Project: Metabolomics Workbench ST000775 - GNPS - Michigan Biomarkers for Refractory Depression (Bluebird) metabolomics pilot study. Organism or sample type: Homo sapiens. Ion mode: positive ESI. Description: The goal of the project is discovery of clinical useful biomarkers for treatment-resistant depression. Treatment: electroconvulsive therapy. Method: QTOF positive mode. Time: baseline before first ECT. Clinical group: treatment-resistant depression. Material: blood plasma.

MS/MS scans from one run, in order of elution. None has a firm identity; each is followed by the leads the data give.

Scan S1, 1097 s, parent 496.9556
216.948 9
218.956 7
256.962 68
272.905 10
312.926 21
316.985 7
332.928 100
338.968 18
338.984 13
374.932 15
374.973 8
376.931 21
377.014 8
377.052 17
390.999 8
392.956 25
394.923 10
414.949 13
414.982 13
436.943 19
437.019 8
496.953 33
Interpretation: Likely inorganic or metal-containing ion. This scan alone may not settle the call. (p = 0.66)

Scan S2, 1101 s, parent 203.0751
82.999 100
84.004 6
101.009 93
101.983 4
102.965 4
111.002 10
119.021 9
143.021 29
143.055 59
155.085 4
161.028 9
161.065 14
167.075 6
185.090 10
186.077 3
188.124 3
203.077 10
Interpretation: Precursor loses C2H2O to 161.065, C2H4O2 to 143.055.

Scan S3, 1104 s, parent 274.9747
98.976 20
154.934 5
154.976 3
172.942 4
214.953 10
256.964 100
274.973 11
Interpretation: Likely inorganic or metal-containing ion. (p = 0.80)

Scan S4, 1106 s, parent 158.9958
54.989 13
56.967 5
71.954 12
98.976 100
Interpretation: Likely inorganic or metal-containing ion. (p = 0.80)

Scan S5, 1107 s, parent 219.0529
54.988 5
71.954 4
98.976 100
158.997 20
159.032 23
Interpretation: Likely metal adduct ion. (p = 0.60)

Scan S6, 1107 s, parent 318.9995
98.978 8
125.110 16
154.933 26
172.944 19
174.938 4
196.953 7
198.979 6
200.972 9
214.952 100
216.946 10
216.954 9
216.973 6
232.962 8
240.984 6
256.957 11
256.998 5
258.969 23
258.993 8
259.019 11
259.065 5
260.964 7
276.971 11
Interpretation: Likely inorganic or metal-containing ion. (p = 0.80)

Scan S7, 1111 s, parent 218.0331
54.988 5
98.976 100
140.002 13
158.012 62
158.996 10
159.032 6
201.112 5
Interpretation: Likely calcium adduct ion: CaC6H12NO5+. (p = 0.62)

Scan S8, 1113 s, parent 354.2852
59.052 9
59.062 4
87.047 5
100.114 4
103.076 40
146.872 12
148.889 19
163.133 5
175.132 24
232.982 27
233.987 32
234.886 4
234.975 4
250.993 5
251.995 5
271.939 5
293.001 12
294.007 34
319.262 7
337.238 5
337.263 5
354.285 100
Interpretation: C17H40NO6+; most likely C17H36O6 as [M+NH4]+. No structure assigned.

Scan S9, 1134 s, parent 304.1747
69.035 7 C4H5O+
98.975 8
113.060 100 C6H9O2+
159.033 6
262.981 9
287.149 14 C14H23O6+ (NH3 lost)
304.175 16 precursor
Interpretation: Tentatively C=C(C)C(=O)OCCOCCOCCOC(=O)C(=C)C or a related isomer (C14H22O6, [M+NH4]+). Likely class: Carboxylic acids and derivatives. (p = 0.52).
Ranked candidates for C14H22O6 [M+NH4]+: C=C(C)C(=O)OCCOCCOCCOC(=O)C(=C)C, p=0.46; other, p=0.54

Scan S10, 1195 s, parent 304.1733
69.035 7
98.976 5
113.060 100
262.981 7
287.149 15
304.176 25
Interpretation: Formula candidates: C14H26NO6+ (score 0.48, explains 43%).
